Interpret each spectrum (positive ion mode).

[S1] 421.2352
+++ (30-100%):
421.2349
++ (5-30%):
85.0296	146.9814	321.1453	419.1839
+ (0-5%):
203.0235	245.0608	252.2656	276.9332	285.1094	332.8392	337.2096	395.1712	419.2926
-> Tentative composition C18H39NaO7P+. RT = 5.9 min

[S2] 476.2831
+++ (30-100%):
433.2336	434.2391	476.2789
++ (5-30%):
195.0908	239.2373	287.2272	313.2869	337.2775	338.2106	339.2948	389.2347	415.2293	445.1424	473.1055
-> Tentative composition C28H39NNaO4+. Another ion of the same compound would help confirm this. (p = 0.58). RT = 6.0 min.
Assigned peaks: 239.2373: C16H31O+ | 415.2293: C26H32NaO3+ (loss of C2H7NO) | 433.2336: C26H34NaO4+ (loss of C2H5N) | 476.2789: precursor

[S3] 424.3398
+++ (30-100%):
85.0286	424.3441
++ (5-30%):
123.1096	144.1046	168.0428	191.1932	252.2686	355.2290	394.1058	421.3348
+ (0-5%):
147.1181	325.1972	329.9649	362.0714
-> Composition C25H46NO4+; not identified further. This scan alone may not settle the call. RT = 6.0 min

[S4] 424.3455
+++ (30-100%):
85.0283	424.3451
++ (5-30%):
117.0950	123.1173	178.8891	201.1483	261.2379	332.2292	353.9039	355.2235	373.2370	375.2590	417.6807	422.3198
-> Tentative composition C25H46NO4+. This scan alone may not settle the call. RT = 6.1 min

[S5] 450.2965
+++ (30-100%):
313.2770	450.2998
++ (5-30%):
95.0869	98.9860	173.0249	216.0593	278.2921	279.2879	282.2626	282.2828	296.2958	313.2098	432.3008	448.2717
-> A weak lead: LPE O-17:2, C22H44NO6P, [M+H]+. This scan alone may not settle the call. (p = 0.67). RT = 6.1 min.
Assigned peaks: 95.0869: C7H11+ | 98.9860: H4O4P+ | 282.2828: C18H36NO+ (loss of C4H9O5P) | 296.2958: C19H38NO+ (loss of C3H7O5P) | 313.2770: C19H37O3+ (loss of C3H8NO3P) | 450.2998: precursor

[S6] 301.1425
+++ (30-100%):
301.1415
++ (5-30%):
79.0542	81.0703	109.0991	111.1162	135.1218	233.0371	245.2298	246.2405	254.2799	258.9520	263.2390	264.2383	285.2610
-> Tentative composition C16H22NaO4+. This scan alone may not settle the call. RT = 6.1 min

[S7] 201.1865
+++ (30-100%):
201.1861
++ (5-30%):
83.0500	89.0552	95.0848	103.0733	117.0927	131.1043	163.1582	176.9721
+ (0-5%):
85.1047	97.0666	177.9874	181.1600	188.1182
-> Tentative composition C12H25O2+. RT = 6.1 min

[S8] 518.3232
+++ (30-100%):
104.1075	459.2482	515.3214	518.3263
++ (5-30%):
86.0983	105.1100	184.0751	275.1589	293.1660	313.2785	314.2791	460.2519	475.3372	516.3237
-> A weak lead: LPC 16:0, C24H50NO7P, [M+Na]+. (p = 0.65). RT = 6.1 min.
Assigned peaks: 86.0983: C5H12N+ | 104.1075: C5H14NO+ | 459.2482: C21H41NaO7P+ (loss of C3H9N)

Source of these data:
Organism: Homo sapiens
Acquired on: impact
Study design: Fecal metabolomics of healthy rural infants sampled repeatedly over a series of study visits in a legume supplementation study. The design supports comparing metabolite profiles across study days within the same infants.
Clinical group: healthy
Extract: ethanol-water (9:1)
Method: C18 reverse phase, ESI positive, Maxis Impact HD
Time: day 6
Material: feces
Data set: Malawi Legume Study
